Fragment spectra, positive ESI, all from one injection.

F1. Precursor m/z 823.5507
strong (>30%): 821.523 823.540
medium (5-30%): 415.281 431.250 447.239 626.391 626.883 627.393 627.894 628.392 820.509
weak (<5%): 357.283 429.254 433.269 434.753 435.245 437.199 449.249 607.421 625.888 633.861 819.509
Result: Best ion formula, uncertain: C48H80KO8+. Another ion of the same compound would help confirm this. It comes off at 6.3 min.

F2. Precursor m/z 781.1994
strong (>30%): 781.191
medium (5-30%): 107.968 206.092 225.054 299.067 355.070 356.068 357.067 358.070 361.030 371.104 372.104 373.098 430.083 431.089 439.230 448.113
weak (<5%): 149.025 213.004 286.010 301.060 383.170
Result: Likely siloxane background ion. A better scan would help confirm this. Estimated probability 0.93. It comes off at 10.7 min.

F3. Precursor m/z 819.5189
strong (>30%): 447.242 [C31H36K+] 819.508 [precursor]
medium (5-30%): 413.265 429.232 435.250 448.256 465.250 [C25H37O8+]
weak (<5%): 373.272 [C24H37O3+] 433.228 624.861 665.814 806.557
Result: Best ion formula, uncertain: C48H76KO8+. Another ion of the same compound would help confirm this. Estimated probability 0.56. It comes off at 6.4 min.

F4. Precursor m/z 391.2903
strong (>30%): 105.071 [C8H9+] 131.086 [C10H11+] 133.102 145.103 159.118 213.164 [C16H21+] 355.262 [C24H35O2+ (2 H2O lost)]
medium (5-30%): 107.086 [C8H11+] 119.086 [C9H11+] 121.101 [C9H13+] 143.087 [C11H11+] 147.119 157.102 [C12H13+] 161.134 171.116 [C13H15+] 185.133 [C14H17+] 199.149 [C15H19+] 214.168 227.181 [C17H23+] 239.180 245.155 [C16H21O2+] 356.270
Result: Best ion formula, uncertain: C24H39O4+. A better scan would help confirm this. Estimated probability 0.78. It comes off at 5.5 min.
Candidates, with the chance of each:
0.11 CC(CCC(=O)O)C1CCC2C3CC(=O)C4CC(O)CCC4(C)C3CCC12C as [M+H]+
0.04 3beta,7beta-Dihydroxychol-5-en-24-oic Acid, CC(CCC(=O)O)C1CCC2C3C(O)C=C4CC(O)CCC4(C)C3CCC12C as [M+H]+
0.03 Muricholic acid, CC(CCC(=O)O)C1CCC2C3C(O)C(O)C4CC(O)CCC4(C)C3CCC12C as [M+H-H2O]+
0.03 12alpha-hydroxy-3-oxo-5beta-cholan-24-oate, CC(CCC(=O)O)C1CCC2C3CCC4CC(=O)CCC4(C)C3CC(O)C12C as [M+H]+
0.79 not listed

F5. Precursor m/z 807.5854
strong (>30%): 415.283
medium (5-30%): 357.279 [C24H37O2+] 416.286 433.292 434.299
weak (<5%): 358.283 417.289 449.261 805.532
Result: Ion formula C48H80NaO8+; adduct and structure open. A better scan would help confirm this. Estimated probability 0.92. It comes off at 6.2 min.
Candidates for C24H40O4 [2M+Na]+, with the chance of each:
0.30 Deoxycholic acid, CC(CCC(=O)O)C1CCC2C3CCC4CC(O)CCC4(C)C3CC(O)C12C
0.09 ChenoDeoxyCholic acid, CC(CCC(=O)O)C1CCC2C3C(O)CC4CC(O)CCC4(C)C3CCC12C
0.61 not listed

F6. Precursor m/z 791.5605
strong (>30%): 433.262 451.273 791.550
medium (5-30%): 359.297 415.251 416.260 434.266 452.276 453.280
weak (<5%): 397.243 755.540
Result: Ion formula C48H80KO6+; adduct and structure open. Another ion of the same compound would help confirm this. It comes off at 7.3 min.

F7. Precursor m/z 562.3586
strong (>30%): 337.103 [C18H18NaO5+] 366.875 397.267 398.272 491.297 544.341 [C33H47NNaO4+ (H2O lost)] 560.340
Result: Ion formula C33H49NNaO5+; adduct and structure open. Another ion of the same compound would help confirm this. Estimated probability 0.98. It comes off at 6.6 min.

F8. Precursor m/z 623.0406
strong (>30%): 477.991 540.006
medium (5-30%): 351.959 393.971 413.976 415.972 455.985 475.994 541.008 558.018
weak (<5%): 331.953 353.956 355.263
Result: Likely inorganic or metal-containing ion. A better scan would help confirm this. Estimated probability 0.76. It comes off at 5.9 min.

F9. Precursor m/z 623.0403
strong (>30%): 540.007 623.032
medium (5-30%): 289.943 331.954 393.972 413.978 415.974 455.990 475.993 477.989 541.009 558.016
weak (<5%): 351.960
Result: Likely inorganic or metal-containing ion. A better scan would help confirm this. Estimated probability 0.75. It comes off at 7.4 min.

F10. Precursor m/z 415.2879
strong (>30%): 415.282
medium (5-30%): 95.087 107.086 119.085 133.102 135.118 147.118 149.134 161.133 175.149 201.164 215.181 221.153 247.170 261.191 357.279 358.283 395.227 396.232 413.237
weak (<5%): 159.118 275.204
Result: Ion formula C24H40NaO4+; adduct and structure open. It comes off at 6.3 min.

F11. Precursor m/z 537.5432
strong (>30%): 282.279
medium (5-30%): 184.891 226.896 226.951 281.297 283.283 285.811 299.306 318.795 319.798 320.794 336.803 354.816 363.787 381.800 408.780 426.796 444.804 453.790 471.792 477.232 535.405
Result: Ion formula C34H69N2O2+; adduct and structure open. A better scan would help confirm this. Much of the strong signal is not assigned to this ion. It comes off at 10.8 min.

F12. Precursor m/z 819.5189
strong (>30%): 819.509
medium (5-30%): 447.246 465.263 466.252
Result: Best ion formula, uncertain: C48H76KO8+. Another ion of the same compound would help confirm this. Estimated probability 0.82. It comes off at 5.8 min.

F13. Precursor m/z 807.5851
strong (>30%): 415.282
medium (5-30%): 357.280 [C24H37O2+] 416.285 433.292 434.297
weak (<5%): 358.285 417.291 449.259 805.527
Result: Best ion formula, uncertain: C48H80NaO8+. A better scan would help confirm this. Estimated probability 0.65. It comes off at 6.2 min.
Candidates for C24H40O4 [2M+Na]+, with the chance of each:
0.10 ChenoDeoxyCholic acid, CC(CCC(=O)O)C1CCC2C3C(O)CC4CC(O)CCC4(C)C3CCC12C
0.04 Hyodeoxycholic acid, CC(CCC(=O)O)C1CCC2C3CC(O)C4CC(O)CCC4(C)C3CCC12C
0.03 CC(CCC(=O)O)C1CCC2C3CCC4CC(O)CCC4(C)C3C(O)CC12C
0.83 not listed

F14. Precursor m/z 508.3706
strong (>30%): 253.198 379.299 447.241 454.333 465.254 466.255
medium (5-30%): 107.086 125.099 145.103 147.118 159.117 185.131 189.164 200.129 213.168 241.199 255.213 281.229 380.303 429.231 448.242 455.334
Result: Ion C29H50NO6+, likely [M+H]+ of C29H49NO6; structure open. Much of the strong signal is not assigned to this ion. It comes off at 5.8 min.

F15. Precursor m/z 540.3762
strong (>30%): 120.082 [C8H10N+ phenylalanine immonium] 166.088 339.269 [C24H35O+] 504.350 [C33H46NO3+ (2 H2O lost)]
medium (5-30%): 145.104 161.132 [C12H17+] 199.149 [C15H19+] 201.167 211.151 215.179 [C16H23+] 225.165 [C17H21+] 227.179 [C17H23+] 229.160 [C16H21O+] 239.177 [C18H23+] 243.177 248.129 [C14H18NO3+] 321.258 [C24H33+] 322.263 340.272 505.348
weak (<5%): 167.089 257.191 [C18H25O+]
Result: Likely Phe-DCA, CC(CCC(=O)NC(Cc1ccccc1)C(=O)O)C1CCC2C3CCC4CC(O)CCC4(C)C3CC(O)C12C (C33H49NO5, [M+H]+). Class: Steroids and steroid derivatives. Estimated probability 0.72. It comes off at 6.6 min.
Candidates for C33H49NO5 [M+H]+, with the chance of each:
0.72 Phe-DCA, CC(CCC(=O)NC(Cc1ccccc1)C(=O)O)C1CCC2C3CCC4CC(O)CCC4(C)C3CC(O)C12C
0.04 Phenylalanine conjugated chenodeoxycholic acid, CC(CCC(=O)NC(Cc1ccccc1)C(=O)O)C1CCC2C3C(O)CC4CC(O)CCC4(C)C3CCC12C
0.24 not listed

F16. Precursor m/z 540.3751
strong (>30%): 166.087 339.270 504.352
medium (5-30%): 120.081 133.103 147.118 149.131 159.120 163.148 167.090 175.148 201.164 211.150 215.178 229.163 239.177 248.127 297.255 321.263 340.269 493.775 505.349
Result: Likely Phe-DCA, CC(CCC(=O)NC(Cc1ccccc1)C(=O)O)C1CCC2C3CCC4CC(O)CCC4(C)C3CC(O)C12C (C33H49NO5, [M+H]+). It comes off at 6.4 min.

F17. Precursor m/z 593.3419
strong (>30%): 180.103 [C10H14NO2+] 303.170
medium (5-30%): 181.106 304.173 343.166 344.173 [C22H22N3O+] 468.248
weak (<5%): 124.077 [C7H10NO+] 289.154 469.254 555.267 573.278
Result: Best ion formula, uncertain: C33H45N4O6+. A better scan would help confirm this. Estimated probability 0.74. It comes off at 5.7 min.
Candidates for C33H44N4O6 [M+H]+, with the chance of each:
0.39 Urobilinogen, CCC1=C(C)C(Cc2[nH]c(Cc3[nH]c(CC4NC(=O)C(C)=C4CC)c(C)c3CCC(=O)O)c(CCC(=O)O)c2C)NC1=O
0.04 CCC1=C(C)C(Cc2[nH]c(Cc3[nH]c(CC4NC(=O)C(CC)=C4C)c(C)c3CCC(=O)O)c(CCC(=O)O)c2C)NC1=O
0.57 not listed

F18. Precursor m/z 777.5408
strong (>30%): 371.259 [C24H35O3+] 372.262
medium (5-30%): 325.254 [C23H33O+] 353.250 389.270 [C24H37O4+] 390.275
weak (<5%): 326.255 354.252 373.273 [C24H37O3+] 391.286 437.198
Result: Best ion formula, uncertain: C48H73O8+. Another ion of the same compound would help confirm this. Estimated probability 0.56. It comes off at 6.1 min.

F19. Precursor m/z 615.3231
strong (>30%): 202.084 313.153 325.152
medium (5-30%): 99.986 281.165 [C18H21N2O+] 303.172 314.155 326.161 437.243 463.247 465.252 481.265 482.273 490.227 491.226 499.288 500.278 529.397 571.261 573.278 589.265 590.270
Result: Tentatively Urobilinogen, CCC1=C(C)C(Cc2[nH]c(Cc3[nH]c(CC4NC(=O)C(C)=C4CC)c(C)c3CCC(=O)O)c(CCC(=O)O)c2C)NC1=O (C33H44N4O6, [M+Na]+). Class: Tetrapyrroles and derivatives. A better scan would help confirm this. Estimated probability 0.65. It comes off at 5.8 min.
Candidates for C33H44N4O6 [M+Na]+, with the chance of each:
0.65 Urobilinogen, CCC1=C(C)C(Cc2[nH]c(Cc3[nH]c(CC4NC(=O)C(C)=C4CC)c(C)c3CCC(=O)O)c(CCC(=O)O)c2C)NC1=O
0.06 CCC1=C(C)C(Cc2[nH]c(Cc3[nH]c(CC4NC(=O)C(CC)=C4C)c(C)c3CCC(=O)O)c(CCC(=O)O)c2C)NC1=O
0.29 not listed

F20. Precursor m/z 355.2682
strong (>30%): 145.102 [C11H13+] 309.257 [C23H33+ (CH2O2 lost)]
medium (5-30%): 105.070 [C8H9+] 109.100 [C8H13+] 119.087 [C9H11+] 131.087 133.104 135.116 [C10H15+] 146.107 147.118 [C11H15+] 149.132 [C11H17+] 159.115 [C12H15+] 161.132 [C12H17+] 171.117 [C13H15+] 187.151 199.147 [C15H19+] 200.150 214.171 215.179 [C16H23+] 227.181 [C17H23+] 310.261 355.265 [precursor]
Result: Tentatively 12-Ketolithocholic acid, CC(CCC(=O)O)C1CCC2C3CCC4CC(O)CCC4(C)C3CC(=O)C12C (C24H38O4, [M+H-2H2O]+). Class: Steroids and steroid derivatives. Estimated probability 0.68. It comes off at 6.0 min.
Candidates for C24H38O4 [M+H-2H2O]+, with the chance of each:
0.68 12-Ketolithocholic acid, CC(CCC(=O)O)C1CCC2C3CCC4CC(O)CCC4(C)C3CC(=O)C12C
0.32 not listed

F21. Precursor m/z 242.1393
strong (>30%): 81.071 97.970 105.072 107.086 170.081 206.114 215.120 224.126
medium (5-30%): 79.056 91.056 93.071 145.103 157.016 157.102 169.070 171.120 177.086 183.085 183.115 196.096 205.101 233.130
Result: Best ion formula, uncertain: C12H20NO4+. Much of the strong signal is not assigned to this ion. It comes off at 5.5 min.

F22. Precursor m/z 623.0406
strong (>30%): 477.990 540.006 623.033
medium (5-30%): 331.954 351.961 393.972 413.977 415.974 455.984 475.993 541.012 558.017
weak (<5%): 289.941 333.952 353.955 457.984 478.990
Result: Likely inorganic or metal-containing ion. A better scan would help confirm this. Estimated probability 0.77. It comes off at 8.0 min.

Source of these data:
Sample origin: Homo sapiens
Instrument: maXis
Study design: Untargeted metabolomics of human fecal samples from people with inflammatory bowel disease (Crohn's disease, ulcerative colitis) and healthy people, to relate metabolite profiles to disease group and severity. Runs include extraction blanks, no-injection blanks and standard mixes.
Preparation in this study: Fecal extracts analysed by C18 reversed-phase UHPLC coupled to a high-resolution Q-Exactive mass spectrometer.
Clinical group: Crohn's disease
Material: feces
Study: IBD Severity Part 2 Human Samples
